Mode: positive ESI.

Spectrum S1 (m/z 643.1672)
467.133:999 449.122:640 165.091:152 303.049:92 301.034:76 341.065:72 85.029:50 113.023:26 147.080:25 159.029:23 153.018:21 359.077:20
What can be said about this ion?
Assigned ions: 467.133 C25H23O9+, 449.122 C25H21O8+, 303.049 C15H11O7+, 165.091 C10H13O2+. Ion formula probably C31H31O15+. (p = 0.51). RT 330 s.

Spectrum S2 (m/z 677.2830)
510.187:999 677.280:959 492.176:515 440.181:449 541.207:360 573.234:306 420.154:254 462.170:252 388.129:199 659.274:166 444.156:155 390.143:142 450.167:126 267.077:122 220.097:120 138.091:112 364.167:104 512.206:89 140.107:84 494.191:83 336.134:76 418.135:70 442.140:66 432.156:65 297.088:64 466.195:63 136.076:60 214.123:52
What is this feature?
Neutral losses: H2O to 659.274. RT 332 s.

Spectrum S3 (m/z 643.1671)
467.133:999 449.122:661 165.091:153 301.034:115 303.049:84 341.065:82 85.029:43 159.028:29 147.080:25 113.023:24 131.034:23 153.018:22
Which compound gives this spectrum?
Neutral losses: C6H8O6 to 467.133. Ion formula probably C31H31O15+. (p = 0.51). RT 331 s.

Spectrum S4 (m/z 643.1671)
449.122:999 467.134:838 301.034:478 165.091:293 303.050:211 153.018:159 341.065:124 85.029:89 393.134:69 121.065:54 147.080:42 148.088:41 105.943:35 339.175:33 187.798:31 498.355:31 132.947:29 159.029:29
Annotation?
Neutral losses: C6H8O6 to 467.134. Peaks explained: 467.134 C25H23O9+, 449.122 C25H21O8+, 301.034 C15H9O7+, 165.091 C10H13O2+. Ion formula probably C31H31O15+. (p = 0.51). RT 332 s.

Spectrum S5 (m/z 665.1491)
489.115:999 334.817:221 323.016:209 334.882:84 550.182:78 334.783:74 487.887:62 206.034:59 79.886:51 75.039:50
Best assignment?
C31H30NaO15+; most likely C31H30O15 as [M+Na]+. No structure assigned. Another ion of the same compound would help confirm this. (p = 0.80). RT 330 s.

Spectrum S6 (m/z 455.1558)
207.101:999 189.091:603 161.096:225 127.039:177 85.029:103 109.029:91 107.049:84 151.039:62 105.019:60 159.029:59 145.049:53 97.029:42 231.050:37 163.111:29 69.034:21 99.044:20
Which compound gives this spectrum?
Main product ions: 207.101 C12H15O3+, 189.091 C12H13O2+, 161.096 C11H13O+. Ion formula probably C21H27O11+. (p = 0.51). RT 331 s.

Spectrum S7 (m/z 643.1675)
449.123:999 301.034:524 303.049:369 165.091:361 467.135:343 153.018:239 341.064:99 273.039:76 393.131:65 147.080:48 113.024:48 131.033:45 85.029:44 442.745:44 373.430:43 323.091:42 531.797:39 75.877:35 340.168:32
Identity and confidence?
Neutral losses: C6H8O6 to 467.135. Fragments: 449.123 C25H21O8+, 303.049 C15H11O7+, 301.034 C15H9O7+, 165.091 C10H13O2+. Ion formula probably C31H31O15+. (p = 0.51). RT 333 s.

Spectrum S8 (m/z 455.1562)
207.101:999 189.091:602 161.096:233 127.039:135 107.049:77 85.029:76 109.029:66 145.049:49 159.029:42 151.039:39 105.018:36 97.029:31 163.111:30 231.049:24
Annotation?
Assigned ions: 207.101 C12H15O3+, 189.091 C12H13O2+, 161.096 C11H13O+, 127.039 C6H7O3+. Ion formula probably C21H27O11+. (p = 0.51). RT 333 s.

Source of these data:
Source: Anethum foeniculum
Mass spectrometer: Orbitrap Fusion
Material: flower
Setting: botanical garden, adult live plants
Data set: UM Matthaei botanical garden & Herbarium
